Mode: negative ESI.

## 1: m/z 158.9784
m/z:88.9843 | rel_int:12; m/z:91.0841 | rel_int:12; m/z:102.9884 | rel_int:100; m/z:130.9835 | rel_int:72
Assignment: Probably not a sample metabolite as such: magnesium adduct ion, MgC3H3O6-. This scan alone may not settle the call. Eluted at 13.3 min. Energy setting: 35.

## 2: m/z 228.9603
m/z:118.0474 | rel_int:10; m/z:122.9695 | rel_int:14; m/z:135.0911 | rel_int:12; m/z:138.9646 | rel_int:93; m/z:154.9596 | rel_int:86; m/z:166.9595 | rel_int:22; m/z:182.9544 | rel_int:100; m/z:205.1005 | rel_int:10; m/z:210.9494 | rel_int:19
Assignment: Reads as inorganic or metal-containing ion. Eluted at 13.4 min. Energy setting: 35.

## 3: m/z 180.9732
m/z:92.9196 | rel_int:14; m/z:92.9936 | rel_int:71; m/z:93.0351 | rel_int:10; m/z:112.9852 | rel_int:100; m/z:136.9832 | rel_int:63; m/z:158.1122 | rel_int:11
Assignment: Reads as inorganic or metal-containing ion. Eluted at 13.3 min. Energy setting: 35.

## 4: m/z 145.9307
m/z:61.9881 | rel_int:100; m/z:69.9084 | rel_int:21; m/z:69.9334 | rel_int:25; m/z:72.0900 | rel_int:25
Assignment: Reads as inorganic or metal-containing ion. This scan alone may not settle the call. Eluted at 13.3 min. Energy setting: 35.

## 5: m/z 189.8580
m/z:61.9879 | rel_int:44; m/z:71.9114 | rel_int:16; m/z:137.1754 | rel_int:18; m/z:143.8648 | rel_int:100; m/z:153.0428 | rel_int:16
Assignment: Reads as inorganic or metal-containing ion. Eluted at 13.3 min. Energy setting: 35.

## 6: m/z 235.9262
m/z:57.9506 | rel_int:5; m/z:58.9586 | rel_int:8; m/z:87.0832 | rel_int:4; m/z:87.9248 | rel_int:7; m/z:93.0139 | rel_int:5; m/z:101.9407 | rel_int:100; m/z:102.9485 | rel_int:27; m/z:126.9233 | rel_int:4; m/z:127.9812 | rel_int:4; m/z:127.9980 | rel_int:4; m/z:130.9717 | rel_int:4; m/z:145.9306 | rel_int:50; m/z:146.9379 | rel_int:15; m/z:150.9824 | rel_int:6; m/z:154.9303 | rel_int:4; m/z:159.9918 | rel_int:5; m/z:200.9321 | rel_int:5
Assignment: Reads as inorganic or metal-containing ion. Eluted at 13.3 min. Energy setting: 35.

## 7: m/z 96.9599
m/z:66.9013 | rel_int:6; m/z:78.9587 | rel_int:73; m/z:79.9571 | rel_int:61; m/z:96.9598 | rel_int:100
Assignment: Reads as inorganic or metal-containing ion. This scan alone may not settle the call. Eluted at 13.3 min. Energy setting: 35.

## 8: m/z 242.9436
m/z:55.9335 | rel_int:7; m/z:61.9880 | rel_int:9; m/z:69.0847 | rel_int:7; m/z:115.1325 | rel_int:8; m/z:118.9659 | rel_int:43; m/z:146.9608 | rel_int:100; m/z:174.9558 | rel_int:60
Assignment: Reads as inorganic or metal-containing ion. This scan alone may not settle the call. Eluted at 13.3 min. Energy setting: 35.

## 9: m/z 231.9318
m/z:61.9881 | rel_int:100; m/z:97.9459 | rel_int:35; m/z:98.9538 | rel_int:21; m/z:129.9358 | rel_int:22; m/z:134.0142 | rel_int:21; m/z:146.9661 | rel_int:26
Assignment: Reads as inorganic or metal-containing ion. Eluted at 13.3 min. Energy setting: 35.

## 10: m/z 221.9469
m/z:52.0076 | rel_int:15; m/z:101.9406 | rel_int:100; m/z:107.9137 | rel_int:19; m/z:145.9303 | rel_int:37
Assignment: Reads as inorganic or metal-containing ion. Eluted at 13.3 min. Energy setting: 35.

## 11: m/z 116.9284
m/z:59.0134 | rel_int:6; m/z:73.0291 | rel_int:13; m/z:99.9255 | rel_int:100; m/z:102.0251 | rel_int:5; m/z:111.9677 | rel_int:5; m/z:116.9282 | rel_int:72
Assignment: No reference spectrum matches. No confident formula. Eluted at 13.3 min. Energy setting: 35.

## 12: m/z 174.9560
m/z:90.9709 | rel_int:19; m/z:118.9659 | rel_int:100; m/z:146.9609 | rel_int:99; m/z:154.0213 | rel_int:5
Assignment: Probably not a sample metabolite as such: calcium adduct ion, CaC3H3O6-. Eluted at 13.3 min. Energy setting: 35.

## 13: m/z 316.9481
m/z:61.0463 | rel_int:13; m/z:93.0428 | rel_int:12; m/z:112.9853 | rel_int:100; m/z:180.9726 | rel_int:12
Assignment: Reads as inorganic or metal-containing ion. Eluted at 13.3 min. Energy setting: 35.

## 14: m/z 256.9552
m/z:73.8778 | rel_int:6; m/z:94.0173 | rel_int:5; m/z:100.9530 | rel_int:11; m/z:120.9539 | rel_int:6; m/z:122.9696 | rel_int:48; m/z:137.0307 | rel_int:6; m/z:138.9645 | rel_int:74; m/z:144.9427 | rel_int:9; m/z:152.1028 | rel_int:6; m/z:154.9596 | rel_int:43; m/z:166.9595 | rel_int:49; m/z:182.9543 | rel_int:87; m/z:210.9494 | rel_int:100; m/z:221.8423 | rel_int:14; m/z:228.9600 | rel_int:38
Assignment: Reads as inorganic or metal-containing ion. Eluted at 13.3 min. Energy setting: 35.

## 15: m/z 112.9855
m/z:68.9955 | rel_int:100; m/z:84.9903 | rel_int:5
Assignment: [M-H]- of C2HF3O2; a weak lead is Trifluoroacetic acid, O=C(O)C(F)(F)F or something close to it. Eluted at 13.3 min. Energy setting: 35.
Structure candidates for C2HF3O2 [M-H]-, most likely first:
- Trifluoroacetic acid, O=C(O)C(F)(F)F: 0.48
- none of these: 0.52
Annotated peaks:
- 68.9955 CF3- (CO2 lost)
- 84.9903 CF3O- (CO lost)

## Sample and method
Sample origin: Vibrio cholerae
MS platform: Thermo Fusion Orbitrap
Sample: material: bacterial cells; method: rp neg; strain: N16961 background; factor: mutanat; sample source: Bacterial origin
Data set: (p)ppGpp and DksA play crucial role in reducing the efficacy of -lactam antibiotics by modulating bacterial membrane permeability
